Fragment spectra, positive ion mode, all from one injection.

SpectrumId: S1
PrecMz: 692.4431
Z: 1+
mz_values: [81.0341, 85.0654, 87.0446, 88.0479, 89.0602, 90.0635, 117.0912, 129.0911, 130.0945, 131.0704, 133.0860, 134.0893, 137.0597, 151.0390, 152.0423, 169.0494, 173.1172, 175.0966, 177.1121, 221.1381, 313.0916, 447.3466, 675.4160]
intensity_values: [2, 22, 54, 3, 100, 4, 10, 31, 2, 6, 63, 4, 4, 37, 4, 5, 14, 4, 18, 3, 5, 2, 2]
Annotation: C31H66NO15+; most likely C31H62O15 as [M+NH4]+. No structure assigned. Retention 3.2 min.
Candidates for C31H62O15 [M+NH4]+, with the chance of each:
  C=CCOCCOCCOCCOCCOCCOCCOCCOCCOCCOCCOCCOCCOCCOCCO (0.37)
  C=C(C)OCCOCCOCCOCCOCCOCCOCCOCCOCCOCCOCCOCCOCCOCCO (in silico) (0.03)
  something else (0.60)
Peak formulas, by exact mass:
  85.0654 C5H9O+
  87.0446 C4H7O2+
  89.0602 C4H9O2+
  117.0912 C6H13O2+
  129.0911 C7H13O2+
  131.0704 C6H11O3+
  137.0597 C8H9O2+
  151.0390 C8H7O3+
  169.0494 C8H9O4+
  173.1172 C9H17O3+
  177.1121 C8H17O4+
  313.0916 C14H17O8+

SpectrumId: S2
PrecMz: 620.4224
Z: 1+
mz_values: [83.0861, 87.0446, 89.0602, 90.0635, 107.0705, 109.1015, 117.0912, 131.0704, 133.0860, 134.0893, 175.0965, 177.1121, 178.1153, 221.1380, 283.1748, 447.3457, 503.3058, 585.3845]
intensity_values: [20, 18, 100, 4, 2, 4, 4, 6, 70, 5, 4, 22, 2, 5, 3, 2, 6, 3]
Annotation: Best ion formula, uncertain: C28H62NO13+. Retention 3.2 min.
Peak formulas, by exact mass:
  83.0861 C6H11+
  87.0446 C4H7O2+
  89.0602 C4H9O2+
  117.0912 C6H13O2+
  131.0704 C6H11O3+
  175.0965 C8H15O4+
  177.1121 C8H17O4+
  221.1380 C10H21O5+
  503.3058 C22H47O12+

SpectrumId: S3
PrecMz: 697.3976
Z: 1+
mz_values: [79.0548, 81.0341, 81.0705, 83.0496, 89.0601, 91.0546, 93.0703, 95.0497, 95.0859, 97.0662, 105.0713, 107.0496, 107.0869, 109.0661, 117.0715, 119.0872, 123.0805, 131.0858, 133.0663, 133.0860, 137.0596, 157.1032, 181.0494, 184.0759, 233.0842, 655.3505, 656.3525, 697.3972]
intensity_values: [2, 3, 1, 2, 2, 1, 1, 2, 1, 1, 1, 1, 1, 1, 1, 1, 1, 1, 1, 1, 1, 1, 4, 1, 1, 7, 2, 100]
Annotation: C31H62NaO15+; most likely C31H62O15 as [M+Na]+. No structure assigned. This ion alone may not settle the call. Retention 3.2 min.
Peak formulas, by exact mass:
  79.0548 C6H7+
  81.0341 C5H5O+
  81.0705 C6H9+
  83.0496 C5H7O+
  89.0601 C4H9O2+
  91.0546 C7H7+
  93.0703 C7H9+
  95.0497 C6H7O+
  95.0859 C7H11+
  107.0496 C7H7O+
  123.0805 C8H11O+
  131.0858 C10H11+
  137.0596 C8H9O2+
  181.0494 C9H9O4+
  655.3505 C28H56NaO15+ (loss of C3H6)
  697.3972 C31H62NaO15+ (precursor)

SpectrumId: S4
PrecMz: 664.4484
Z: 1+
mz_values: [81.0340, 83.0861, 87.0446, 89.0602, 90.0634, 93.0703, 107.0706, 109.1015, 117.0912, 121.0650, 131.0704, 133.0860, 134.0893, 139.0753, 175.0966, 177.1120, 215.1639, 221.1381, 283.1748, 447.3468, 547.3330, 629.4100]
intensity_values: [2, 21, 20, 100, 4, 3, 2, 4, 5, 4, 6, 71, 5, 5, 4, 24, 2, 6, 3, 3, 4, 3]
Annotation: C30H66NO14+; most likely C30H62O14 as [M+NH4]+. No structure assigned. This scan alone may not settle the call. Retention 3.2 min.
Peak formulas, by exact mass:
  83.0861 C6H11+
  87.0446 C4H7O2+
  89.0602 C4H9O2+
  117.0912 C6H13O2+
  131.0704 C6H11O3+
  139.0753 C8H11O2+
  175.0966 C8H15O4+
  177.1120 C8H17O4+
  221.1381 C10H21O5+
  547.3330 C24H51O13+

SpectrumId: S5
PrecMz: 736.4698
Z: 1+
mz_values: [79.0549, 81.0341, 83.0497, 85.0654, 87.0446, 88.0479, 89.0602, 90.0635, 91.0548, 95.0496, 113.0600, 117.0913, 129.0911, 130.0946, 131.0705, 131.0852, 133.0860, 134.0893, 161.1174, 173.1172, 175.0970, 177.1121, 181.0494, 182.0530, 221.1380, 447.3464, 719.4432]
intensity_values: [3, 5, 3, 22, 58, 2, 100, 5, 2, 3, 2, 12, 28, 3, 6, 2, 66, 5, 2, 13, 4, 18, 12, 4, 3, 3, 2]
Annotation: Best ion formula, uncertain: C33H70NO16+. Retention 3.2 min.
Candidates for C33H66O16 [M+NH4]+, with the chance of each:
  C=CCOCCOCCOCCOCCOCCOCCOCCOCCOCCOCCOCCOCCOCCOCCOCCO (0.27)
  C=C(C)OCCOCCOCCOCCOCCOCCOCCOCCOCCOCCOCCOCCOCCOCCOCCO (in silico) (0.03)
  something else (0.70)
Peak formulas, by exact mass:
  81.0341 C5H5O+
  85.0654 C5H9O+
  87.0446 C4H7O2+
  89.0602 C4H9O2+
  117.0913 C6H13O2+
  129.0911 C7H13O2+
  131.0705 C6H11O3+
  173.1172 C9H17O3+
  177.1121 C8H17O4+
  181.0494 C9H9O4+

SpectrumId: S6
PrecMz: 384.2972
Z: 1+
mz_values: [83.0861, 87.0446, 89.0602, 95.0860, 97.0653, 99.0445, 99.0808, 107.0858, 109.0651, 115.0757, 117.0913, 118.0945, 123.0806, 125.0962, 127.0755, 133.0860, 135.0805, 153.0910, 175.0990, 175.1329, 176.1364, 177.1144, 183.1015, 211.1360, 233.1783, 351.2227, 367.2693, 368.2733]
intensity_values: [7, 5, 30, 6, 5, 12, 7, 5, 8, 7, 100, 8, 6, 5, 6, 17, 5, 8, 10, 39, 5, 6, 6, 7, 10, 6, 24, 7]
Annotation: C18H42NO7+; most likely C18H38O7 as [M+NH4]+. No structure assigned. Likely class: Organooxygen compounds. Retention 3.2 min.
Candidates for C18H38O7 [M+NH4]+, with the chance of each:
  OCCCOCCCOCCCOCCCOCCCOCCCO (0.18)
  something else (0.82)
Peak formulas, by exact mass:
  83.0861 C6H11+
  87.0446 C4H7O2+
  89.0602 C4H9O2+
  95.0860 C7H11+
  97.0653 C6H9O+
  99.0445 C5H7O2+
  99.0808 C6H11O+
  107.0858 C8H11+
  109.0651 C7H9O+
  115.0757 C6H11O2+
  117.0913 C6H13O2+
  123.0806 C8H11O+
  125.0962 C8H13O+
  127.0755 C7H11O2+
  135.0805 C9H11O+
  153.0910 C9H13O2+
  175.1329 C9H19O3+
  183.1015 C10H15O3+
  367.2693 C18H39O7+ (loss of NH3)

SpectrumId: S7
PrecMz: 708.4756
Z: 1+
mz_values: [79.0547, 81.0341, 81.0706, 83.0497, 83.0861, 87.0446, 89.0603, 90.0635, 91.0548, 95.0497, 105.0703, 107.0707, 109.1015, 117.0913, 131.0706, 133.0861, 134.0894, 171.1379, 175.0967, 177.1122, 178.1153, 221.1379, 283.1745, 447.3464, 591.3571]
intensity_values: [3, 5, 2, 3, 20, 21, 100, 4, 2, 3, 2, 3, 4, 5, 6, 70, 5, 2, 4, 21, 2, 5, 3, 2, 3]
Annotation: Best ion formula, uncertain: C32H70NO15+. This scan alone may not settle the call. Retention 3.3 min.
Peak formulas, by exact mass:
  81.0341 C5H5O+
  83.0861 C6H11+
  87.0446 C4H7O2+
  89.0603 C4H9O2+
  117.0913 C6H13O2+
  131.0706 C6H11O3+
  177.1122 C8H17O4+
  221.1379 C10H21O5+

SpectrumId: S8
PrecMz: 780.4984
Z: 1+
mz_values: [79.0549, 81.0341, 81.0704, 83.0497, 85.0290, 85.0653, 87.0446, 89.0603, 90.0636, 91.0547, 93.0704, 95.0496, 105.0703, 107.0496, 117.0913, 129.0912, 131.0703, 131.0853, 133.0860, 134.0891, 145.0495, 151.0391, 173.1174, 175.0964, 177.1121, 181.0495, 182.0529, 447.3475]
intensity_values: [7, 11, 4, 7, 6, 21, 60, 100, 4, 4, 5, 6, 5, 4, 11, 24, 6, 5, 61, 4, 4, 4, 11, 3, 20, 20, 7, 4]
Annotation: C35H74NO17+; most likely C35H70O17 as [M+NH4]+. No structure assigned. Retention 3.3 min.
Candidates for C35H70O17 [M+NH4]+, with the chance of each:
  C=CCOCCOCCOCCOCCOCCOCCOCCOCCOCCOCCOCCOCCOCCOCCOCCOCCO (0.31)
  something else (0.69)
Peak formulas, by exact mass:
  79.0549 C6H7+
  81.0341 C5H5O+
  81.0704 C6H9+
  83.0497 C5H7O+
  85.0290 C4H5O2+
  85.0653 C5H9O+
  87.0446 C4H7O2+
  89.0603 C4H9O2+
  91.0547 C7H7+
  93.0704 C7H9+
  95.0496 C6H7O+
  105.0703 C8H9+
  107.0496 C7H7O+
  117.0913 C6H13O2+
  129.0912 C7H13O2+
  131.0703 C6H11O3+
  131.0853 C10H11+
  145.0495 C6H9O4+
  173.1174 C9H17O3+
  177.1121 C8H17O4+
  181.0495 C9H9O4+

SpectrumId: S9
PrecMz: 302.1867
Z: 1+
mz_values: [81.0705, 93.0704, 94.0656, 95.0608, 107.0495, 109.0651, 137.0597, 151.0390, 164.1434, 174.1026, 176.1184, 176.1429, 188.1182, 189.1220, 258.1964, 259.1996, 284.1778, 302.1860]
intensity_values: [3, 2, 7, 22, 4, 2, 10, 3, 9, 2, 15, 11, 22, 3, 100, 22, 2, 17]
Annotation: Candidate ion formulas, none certain: C17H24N3O2+ (81% of fragment height). If right, neutral C17H23N3O2, [M+H]+. Under C17H24N3O2+: fragments: 258.1964 C16H24N3+, 188.1182 C11H14N3+, 176.1429 C12H18N+, 176.1184 C10H14N3+, 164.1434 C11H18N+, 137.0597 C8H9O2+, 95.0608 C5H7N2+, 94.0656 C6H8N+. Losses from the precursor: CO2 to 258.1964. Retention 3.3 min.

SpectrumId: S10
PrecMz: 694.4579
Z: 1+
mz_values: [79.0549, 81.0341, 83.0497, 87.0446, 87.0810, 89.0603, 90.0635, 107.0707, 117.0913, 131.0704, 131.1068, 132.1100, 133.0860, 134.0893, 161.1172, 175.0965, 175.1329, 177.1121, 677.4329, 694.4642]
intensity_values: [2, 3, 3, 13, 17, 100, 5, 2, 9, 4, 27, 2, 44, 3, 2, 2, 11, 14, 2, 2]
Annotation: Best ion formula, uncertain: C31H68NO15+. Retention 3.3 min.
Candidates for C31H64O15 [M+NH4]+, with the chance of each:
  CCCOCCOCCOCCOCCOCCOCCOCCOCCOCCOCCOCCOCCOCCOCCO (0.26)
  something else (0.74)
Peak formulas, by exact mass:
  87.0446 C4H7O2+
  87.0810 C5H11O+
  89.0603 C4H9O2+
  117.0913 C6H13O2+
  131.1068 C7H15O2+
  175.1329 C9H19O3+
  177.1121 C8H17O4+
  694.4642 C31H68NO15+ (precursor)

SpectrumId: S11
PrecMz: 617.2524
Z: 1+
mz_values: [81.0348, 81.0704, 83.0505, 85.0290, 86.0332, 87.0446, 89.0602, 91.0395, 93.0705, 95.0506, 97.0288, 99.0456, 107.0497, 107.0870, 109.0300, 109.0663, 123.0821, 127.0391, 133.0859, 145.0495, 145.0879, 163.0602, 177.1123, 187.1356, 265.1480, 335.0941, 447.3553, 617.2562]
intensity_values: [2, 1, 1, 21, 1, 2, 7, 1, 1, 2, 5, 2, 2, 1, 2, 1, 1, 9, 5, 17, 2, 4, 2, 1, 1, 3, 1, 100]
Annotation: Small ions: 127.0391 C6H7O3+, 107.0497 C7H7O+, 97.0288 C5H5O2+, 93.0705 C7H9+, 91.0395 C3H7O3+, 89.0602 C4H9O2+, 87.0446 C4H7O2+, 85.0290 C4H5O2+, 81.0704 C6H9+. Retention 3.3 min.

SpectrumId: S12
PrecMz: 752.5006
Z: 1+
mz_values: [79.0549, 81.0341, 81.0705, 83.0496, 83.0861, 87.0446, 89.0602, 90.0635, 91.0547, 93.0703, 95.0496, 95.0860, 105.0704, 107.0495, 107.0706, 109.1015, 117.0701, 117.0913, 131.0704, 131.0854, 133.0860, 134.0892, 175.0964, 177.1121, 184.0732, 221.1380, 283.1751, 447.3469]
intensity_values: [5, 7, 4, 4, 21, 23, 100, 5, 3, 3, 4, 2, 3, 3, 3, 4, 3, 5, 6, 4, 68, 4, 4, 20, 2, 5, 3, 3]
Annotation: Best ion formula, uncertain: C34H74NO16+. Retention 3.3 min.
Peak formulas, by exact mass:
  79.0549 C6H7+
  81.0341 C5H5O+
  83.0861 C6H11+
  87.0446 C4H7O2+
  89.0602 C4H9O2+
  95.0496 C6H7O+
  109.1015 C8H13+
  117.0913 C6H13O2+
  131.0704 C6H11O3+
  177.1121 C8H17O4+
  221.1380 C10H21O5+

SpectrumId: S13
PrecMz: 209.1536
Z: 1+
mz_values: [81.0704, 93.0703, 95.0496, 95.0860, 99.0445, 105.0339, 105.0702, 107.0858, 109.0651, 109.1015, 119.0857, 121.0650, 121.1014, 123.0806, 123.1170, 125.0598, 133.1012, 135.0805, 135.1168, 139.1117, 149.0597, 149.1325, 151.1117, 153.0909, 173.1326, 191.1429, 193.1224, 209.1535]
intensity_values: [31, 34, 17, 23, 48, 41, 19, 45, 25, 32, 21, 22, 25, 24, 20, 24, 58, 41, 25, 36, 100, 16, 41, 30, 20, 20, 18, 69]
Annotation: C13H21O2+; most likely C13H20O2 as [M+H]+. No structure assigned. Retention 3.3 min.
Candidates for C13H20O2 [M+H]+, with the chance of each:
  CC(=O)C=CC12OC1(C)CCCC2(C)C (0.08)
  hydroxy-beta-ionone, CC(=O)C=CC1=C(C)CC(O)CC1(C)C (0.06)
  something else (0.86)
Peak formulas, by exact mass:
  81.0704 C6H9+
  93.0703 C7H9+
  95.0496 C6H7O+
  95.0860 C7H11+
  99.0445 C5H7O2+
  105.0339 C7H5O+
  105.0702 C8H9+
  107.0858 C8H11+
  109.0651 C7H9O+
  109.1015 C8H13+
  119.0857 C9H11+ (loss of C4H10O2)
  121.0650 C8H9O+ (loss of C5H12O)
  121.1014 C9H13+ (loss of C4H8O2)
  123.0806 C8H11O+ (loss of C5H10O)
  123.1170 C9H15+ (loss of C4H6O2)
  125.0598 C7H9O2+ (loss of C6H12)
  135.0805 C9H11O+ (loss of C4H10O)
  135.1168 C10H15+ (loss of C3H6O2)
  139.1117 C9H15O+ (loss of C4H6O)
  149.1325 C11H17+ (loss of C2H4O2)
  151.1117 C10H15O+ (loss of C3H6O)
  153.0909 C9H13O2+ (loss of C4H8)
  173.1326 C13H17+ (loss of 2 H2O)
  191.1429 C13H19O+ (loss of H2O)
  193.1224 C12H17O2+ (loss of CH4)
  209.1535 C13H21O2+ (precursor)

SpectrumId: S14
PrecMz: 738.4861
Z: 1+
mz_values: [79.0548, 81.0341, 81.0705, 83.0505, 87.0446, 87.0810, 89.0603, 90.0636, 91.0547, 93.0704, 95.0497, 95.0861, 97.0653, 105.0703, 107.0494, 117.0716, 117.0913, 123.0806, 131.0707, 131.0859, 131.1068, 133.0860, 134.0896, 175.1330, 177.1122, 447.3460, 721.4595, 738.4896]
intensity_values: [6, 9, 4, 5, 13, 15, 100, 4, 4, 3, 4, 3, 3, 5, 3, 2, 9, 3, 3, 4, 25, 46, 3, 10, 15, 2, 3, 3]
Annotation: C33H72NO16+; most likely C33H68O16 as [M+NH4]+. No structure assigned. Likely class: Organooxygen compounds. This scan alone may not settle the call. Retention 3.3 min.
Candidates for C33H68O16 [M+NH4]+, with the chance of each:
  CCCOCCOCCOCCOCCOCCOCCOCCOCCOCCOCCOCCOCCOCCOCCOCCO (0.13)
  something else (0.87)
Peak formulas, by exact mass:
  79.0548 C6H7+
  81.0341 C5H5O+
  87.0446 C4H7O2+
  87.0810 C5H11O+
  89.0603 C4H9O2+
  95.0497 C6H7O+
  105.0703 C8H9+
  117.0913 C6H13O2+
  131.0859 C10H11+
  131.1068 C7H15O2+
  175.1330 C9H19O3+
  177.1122 C8H17O4+
  738.4896 C33H72NO16+ (precursor)

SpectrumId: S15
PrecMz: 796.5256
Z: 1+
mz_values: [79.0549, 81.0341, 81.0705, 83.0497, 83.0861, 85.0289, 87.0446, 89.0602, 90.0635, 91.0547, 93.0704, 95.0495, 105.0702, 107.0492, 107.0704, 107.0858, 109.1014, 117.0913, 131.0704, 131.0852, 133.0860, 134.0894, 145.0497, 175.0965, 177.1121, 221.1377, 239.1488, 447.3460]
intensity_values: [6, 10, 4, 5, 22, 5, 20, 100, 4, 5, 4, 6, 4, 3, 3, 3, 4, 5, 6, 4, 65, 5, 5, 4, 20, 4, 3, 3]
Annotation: Small ions: 131.0704 C6H11O3+, 95.0495 C6H7O+, 91.0547 C7H7+, 89.0602 C4H9O2+, 87.0446 C4H7O2+, 83.0861 C6H11+, 83.0497 C5H7O+, 81.0341 C5H5O+, 79.0549 C6H7+. Retention 3.3 min.

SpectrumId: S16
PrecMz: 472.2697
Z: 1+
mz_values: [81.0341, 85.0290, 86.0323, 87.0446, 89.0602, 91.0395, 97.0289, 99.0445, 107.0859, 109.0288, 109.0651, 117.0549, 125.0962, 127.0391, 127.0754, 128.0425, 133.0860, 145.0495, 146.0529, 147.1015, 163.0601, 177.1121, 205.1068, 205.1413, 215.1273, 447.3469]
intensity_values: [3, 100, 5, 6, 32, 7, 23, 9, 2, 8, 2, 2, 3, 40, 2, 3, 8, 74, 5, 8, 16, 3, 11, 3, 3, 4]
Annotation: Candidate ion formulas, none certain: C27H38NO6+ (89% of fragment height). Under C27H38NO6+: peaks explained: 205.1068 C9H17O5+, 163.0601 C6H11O5+, 147.1015 C7H15O3+, 145.0495 C6H9O4+, 127.0391 C6H7O3+, 109.0288 C6H5O2+, 99.0445 C5H7O2+, 97.0289 C5H5O2+, 91.0395 C3H7O3+, 87.0446 C4H7O2+, 85.0290 C4H5O2+. Retention 3.3 min.

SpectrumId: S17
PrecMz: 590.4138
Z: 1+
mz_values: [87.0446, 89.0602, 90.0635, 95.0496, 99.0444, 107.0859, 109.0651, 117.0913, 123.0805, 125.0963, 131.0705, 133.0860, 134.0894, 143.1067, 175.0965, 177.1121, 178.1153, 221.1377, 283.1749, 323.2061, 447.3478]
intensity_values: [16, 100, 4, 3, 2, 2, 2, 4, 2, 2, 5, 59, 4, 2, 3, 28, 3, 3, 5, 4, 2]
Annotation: C27H60NO12+; most likely C27H56O12 as [M+NH4]+. No structure assigned. Likely class: Organooxygen compounds. Retention 3.4 min.
Candidates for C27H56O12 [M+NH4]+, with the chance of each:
  CC(CO)OCC(C)OCC(C)OCC(C)OCC(C)OCCOCCOCCOCCOCCOCCO (in silico) (0.13)
  CCC(C)COCCOCCOCCOCCOCCOCCOCCOCCOCCOCCOCCO (0.07)
  CCCCCOCCOCCOCCOCCOCCOCCOCCOCCOCCOCCOCCO (0.03)
  something else (0.77)
Peak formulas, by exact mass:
  87.0446 C4H7O2+
  89.0602 C4H9O2+
  117.0913 C6H13O2+
  131.0705 C6H11O3+
  177.1121 C8H17O4+
  283.1749 C12H27O7+

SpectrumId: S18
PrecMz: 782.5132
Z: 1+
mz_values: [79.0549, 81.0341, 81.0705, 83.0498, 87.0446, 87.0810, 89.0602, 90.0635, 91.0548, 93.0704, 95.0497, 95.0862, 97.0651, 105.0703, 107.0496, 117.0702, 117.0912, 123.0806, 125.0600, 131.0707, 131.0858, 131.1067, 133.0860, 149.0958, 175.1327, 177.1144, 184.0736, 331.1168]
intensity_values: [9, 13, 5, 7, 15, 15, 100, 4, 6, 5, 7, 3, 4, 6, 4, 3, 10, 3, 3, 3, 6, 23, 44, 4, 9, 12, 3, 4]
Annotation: Small ions: 131.1067 C7H15O2+, 131.0858 C10H11+, 117.0912 C6H13O2+, 105.0703 C8H9+, 95.0497 C6H7O+, 91.0548 C7H7+, 89.0602 C4H9O2+, 87.0810 C5H11O+, 87.0446 C4H7O2+, 83.0498 C5H7O+, 81.0705 C6H9+, 81.0341 C5H5O+, 79.0549 C6H7+. Retention 3.4 min.

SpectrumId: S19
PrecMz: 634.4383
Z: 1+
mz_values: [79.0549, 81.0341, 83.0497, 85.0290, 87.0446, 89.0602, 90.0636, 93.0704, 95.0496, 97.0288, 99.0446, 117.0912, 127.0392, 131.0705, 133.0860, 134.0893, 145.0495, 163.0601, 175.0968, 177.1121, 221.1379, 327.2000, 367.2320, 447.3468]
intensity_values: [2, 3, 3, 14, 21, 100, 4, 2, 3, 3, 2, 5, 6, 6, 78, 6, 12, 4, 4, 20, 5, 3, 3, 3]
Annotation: C29H64NO13+; most likely C29H60O13 as [M+NH4]+. No structure assigned. Likely class: Organooxygen compounds. This scan alone may not settle the call. Retention 3.4 min.
Peak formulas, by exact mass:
  85.0290 C4H5O2+
  87.0446 C4H7O2+
  89.0602 C4H9O2+
  117.0912 C6H13O2+
  127.0392 C6H7O3+
  131.0705 C6H11O3+
  145.0495 C6H9O4+
  177.1121 C8H17O4+
  221.1379 C10H21O5+

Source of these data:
Listed for the study as a whole: Homo sapiens, environmental samples
Mass spectrometer: Orbitrap (Q-Exactive)
Preparation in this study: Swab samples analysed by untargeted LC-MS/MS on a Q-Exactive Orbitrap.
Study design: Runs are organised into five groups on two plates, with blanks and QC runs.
Material: swab
Accession: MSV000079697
